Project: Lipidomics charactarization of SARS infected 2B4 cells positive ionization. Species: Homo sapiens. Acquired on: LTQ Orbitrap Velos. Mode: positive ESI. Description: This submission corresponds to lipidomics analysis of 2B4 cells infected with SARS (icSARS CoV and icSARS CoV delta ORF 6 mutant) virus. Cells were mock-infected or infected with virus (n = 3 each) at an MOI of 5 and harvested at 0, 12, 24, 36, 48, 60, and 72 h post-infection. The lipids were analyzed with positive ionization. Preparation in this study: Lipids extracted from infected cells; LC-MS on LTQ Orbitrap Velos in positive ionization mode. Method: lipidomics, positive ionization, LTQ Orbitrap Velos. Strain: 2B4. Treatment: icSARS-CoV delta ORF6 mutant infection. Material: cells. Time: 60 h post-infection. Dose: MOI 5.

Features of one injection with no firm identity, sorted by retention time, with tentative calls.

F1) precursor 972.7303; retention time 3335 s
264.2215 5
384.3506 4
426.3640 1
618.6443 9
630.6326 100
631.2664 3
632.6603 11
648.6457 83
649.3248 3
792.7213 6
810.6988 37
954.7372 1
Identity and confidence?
Lipid Hex2Cer 42:2;O2 (C54H101NO13, [M+H]+); chains and positions are not fixed. This scan alone may not settle the call. Estimated probability 0.92.
Annotated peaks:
810.6988 = C52H92NO5+ (loss of C2H10O8)
792.7213 = C53H94NO3+ (loss of CH8O10)

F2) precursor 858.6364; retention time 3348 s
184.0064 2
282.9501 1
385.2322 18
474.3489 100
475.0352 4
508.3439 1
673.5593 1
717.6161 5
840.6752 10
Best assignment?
C51H89NO7P+; most likely C51H88NO7P as [M+H]+. No structure assigned. Likely class: Glycerophospholipids. This scan alone may not settle the call. Estimated probability 0.91.
Annotated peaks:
717.6161 = C49H81O3+ (loss of C2H8NO4P)
385.2322 = C17H38O7P+

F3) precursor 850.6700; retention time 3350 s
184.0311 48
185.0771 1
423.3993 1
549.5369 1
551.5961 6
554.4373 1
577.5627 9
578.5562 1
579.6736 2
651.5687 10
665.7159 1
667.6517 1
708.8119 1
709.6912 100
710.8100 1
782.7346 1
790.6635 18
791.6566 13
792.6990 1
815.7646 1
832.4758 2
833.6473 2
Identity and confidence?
Ion formula probably C50H93NO7P+. This scan alone may not settle the call.

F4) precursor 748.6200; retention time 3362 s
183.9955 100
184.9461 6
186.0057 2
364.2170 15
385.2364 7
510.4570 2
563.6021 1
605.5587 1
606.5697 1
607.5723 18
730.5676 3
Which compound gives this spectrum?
Ion formula probably C42H87NO7P+. This scan alone may not settle the call.

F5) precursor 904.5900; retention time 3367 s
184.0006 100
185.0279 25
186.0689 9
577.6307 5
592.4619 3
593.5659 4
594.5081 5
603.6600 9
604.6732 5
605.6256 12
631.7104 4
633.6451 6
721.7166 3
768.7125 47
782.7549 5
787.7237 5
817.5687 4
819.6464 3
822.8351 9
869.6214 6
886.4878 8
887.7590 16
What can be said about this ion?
Ion formula probably C47H87NO13P+. Estimated probability 0.58.
Annotated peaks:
605.6256 = C41H81O2+
594.5081 = C36H68NO5+
577.6307 = C40H81O+
184.0006 = C3H7NO6P+

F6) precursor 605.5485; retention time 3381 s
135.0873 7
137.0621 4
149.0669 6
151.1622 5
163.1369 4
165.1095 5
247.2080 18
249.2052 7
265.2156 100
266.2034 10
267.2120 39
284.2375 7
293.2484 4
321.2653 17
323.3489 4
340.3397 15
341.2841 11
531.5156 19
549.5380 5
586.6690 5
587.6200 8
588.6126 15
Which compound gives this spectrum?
Ion formula probably C39H73O4+. Estimated probability 0.83.
Annotated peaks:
531.5156 = C36H67O2+ (loss of C3H6O2)
293.2484 = C19H33O2+
266.2034 = C20H26+•
265.2156 = C17H29O2+
249.2052 = C13H29O4+

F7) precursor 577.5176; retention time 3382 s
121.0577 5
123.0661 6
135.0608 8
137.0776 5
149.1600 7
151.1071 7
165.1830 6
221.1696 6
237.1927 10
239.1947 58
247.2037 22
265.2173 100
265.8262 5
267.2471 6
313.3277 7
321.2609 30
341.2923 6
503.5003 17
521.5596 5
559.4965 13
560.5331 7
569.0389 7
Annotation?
Ion formula probably C37H69O4+.

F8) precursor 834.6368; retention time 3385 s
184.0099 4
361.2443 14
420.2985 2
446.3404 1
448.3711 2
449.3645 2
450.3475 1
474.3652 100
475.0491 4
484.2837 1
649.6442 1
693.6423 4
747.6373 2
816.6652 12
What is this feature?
Composition C49H89NO7P+; not identified further. This scan alone may not settle the call.

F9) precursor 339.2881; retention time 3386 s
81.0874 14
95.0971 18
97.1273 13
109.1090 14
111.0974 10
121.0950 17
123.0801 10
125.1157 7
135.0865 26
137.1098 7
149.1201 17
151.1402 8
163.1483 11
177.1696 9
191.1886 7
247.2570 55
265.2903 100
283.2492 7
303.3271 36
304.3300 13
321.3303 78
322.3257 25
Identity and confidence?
Ion formula probably C21H39O3+. This scan alone may not settle the call. Some main peaks are unassigned, so the spectrum may be mixed.

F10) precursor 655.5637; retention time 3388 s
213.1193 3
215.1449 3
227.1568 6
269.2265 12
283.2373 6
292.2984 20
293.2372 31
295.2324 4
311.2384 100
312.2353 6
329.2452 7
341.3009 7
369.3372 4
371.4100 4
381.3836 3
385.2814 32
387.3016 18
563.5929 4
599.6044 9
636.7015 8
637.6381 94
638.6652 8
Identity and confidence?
Composition C43H75O4+; not identified further. This scan alone may not settle the call. Some main peaks are unassigned, so the spectrum may be mixed.

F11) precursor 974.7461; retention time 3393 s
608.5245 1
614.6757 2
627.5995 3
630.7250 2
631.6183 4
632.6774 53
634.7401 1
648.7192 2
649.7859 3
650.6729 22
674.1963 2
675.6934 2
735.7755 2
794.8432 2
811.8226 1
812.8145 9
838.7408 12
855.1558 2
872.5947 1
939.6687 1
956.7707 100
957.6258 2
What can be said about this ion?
Ion formula probably C54H104NO13+. This scan alone may not settle the call. Some main peaks are unassigned, so the spectrum may be mixed.

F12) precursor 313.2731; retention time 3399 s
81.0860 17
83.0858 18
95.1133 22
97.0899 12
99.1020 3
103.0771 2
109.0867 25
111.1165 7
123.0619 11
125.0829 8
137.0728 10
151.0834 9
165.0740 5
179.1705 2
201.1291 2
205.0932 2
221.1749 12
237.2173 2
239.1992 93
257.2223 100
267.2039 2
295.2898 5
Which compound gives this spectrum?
Ion formula probably C19H37O3+. Some main peaks are unassigned, so the spectrum may be mixed.

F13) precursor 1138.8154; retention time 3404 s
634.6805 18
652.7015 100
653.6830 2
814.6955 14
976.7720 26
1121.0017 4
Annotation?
Ion formula probably C60H116NO18+. This scan alone may not settle the call.

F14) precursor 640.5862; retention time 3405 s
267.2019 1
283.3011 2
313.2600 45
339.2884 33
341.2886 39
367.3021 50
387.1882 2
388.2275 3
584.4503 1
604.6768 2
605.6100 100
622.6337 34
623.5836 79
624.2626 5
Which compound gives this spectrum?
Ion formula probably C39H78NO5+. Some main peaks are unassigned, so the spectrum may be mixed.

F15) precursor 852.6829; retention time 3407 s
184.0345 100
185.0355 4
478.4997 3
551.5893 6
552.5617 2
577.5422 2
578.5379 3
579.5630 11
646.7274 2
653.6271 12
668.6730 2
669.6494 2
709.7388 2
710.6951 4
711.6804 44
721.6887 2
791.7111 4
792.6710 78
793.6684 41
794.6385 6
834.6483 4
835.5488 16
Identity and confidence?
Composition C50H95NO7P+; not identified further. This scan alone may not settle the call.

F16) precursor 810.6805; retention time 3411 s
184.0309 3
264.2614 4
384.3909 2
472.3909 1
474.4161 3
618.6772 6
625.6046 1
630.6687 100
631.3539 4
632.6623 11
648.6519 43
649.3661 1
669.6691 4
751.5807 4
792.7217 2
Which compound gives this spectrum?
Ion formula probably C48H92NO8+. This scan alone may not settle the call. Estimated probability 0.70.

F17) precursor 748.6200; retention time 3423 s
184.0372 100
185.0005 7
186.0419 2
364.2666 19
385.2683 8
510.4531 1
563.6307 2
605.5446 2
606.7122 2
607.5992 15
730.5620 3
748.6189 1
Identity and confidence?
Probably PE O-37:0, C42H86NO7P, as [M+H]+. Estimated probability 0.78.
Annotated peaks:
748.6189 = precursor
607.5992 = C40H79O3+ (loss of C2H8NO4P)
185.0005 = C7H6O4P+
184.0372 = C4H11NO5P+

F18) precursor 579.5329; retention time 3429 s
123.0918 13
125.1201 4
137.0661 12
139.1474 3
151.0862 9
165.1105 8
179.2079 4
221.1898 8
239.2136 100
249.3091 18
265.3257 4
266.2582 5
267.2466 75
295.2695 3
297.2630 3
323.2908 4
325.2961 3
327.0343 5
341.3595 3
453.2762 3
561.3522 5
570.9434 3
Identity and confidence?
Composition C37H71O4+; not identified further. This scan alone may not settle the call.

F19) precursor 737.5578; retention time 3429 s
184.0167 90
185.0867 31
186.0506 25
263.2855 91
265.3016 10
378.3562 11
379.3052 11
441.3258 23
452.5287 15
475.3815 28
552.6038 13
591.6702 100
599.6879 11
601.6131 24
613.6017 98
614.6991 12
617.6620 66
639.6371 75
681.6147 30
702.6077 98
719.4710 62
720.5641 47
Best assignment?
Ion formula probably C42H78N2O6P+. This scan alone may not settle the call. Some main peaks are unassigned, so the spectrum may be mixed.

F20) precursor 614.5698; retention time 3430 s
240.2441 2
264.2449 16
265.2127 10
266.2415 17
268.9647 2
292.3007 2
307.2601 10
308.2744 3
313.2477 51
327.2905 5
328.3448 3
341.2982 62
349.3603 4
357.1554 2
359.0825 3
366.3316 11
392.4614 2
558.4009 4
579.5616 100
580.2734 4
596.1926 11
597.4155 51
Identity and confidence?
Ion formula probably C37H76NO5+.

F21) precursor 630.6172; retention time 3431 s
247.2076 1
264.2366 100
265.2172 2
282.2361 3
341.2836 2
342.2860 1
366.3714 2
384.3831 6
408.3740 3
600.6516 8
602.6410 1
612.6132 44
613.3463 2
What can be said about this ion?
Ion formula probably C42H80NO2+. This scan alone may not settle the call. Some main peaks are unassigned, so the spectrum may be mixed.

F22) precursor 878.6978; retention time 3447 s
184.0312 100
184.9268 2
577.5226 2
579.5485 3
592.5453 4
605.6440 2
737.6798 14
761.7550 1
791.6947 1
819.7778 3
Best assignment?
Ion formula probably C52H97NO7P+.
Annotated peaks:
737.6798 = C50H89O3+ (loss of C2H8NO4P)
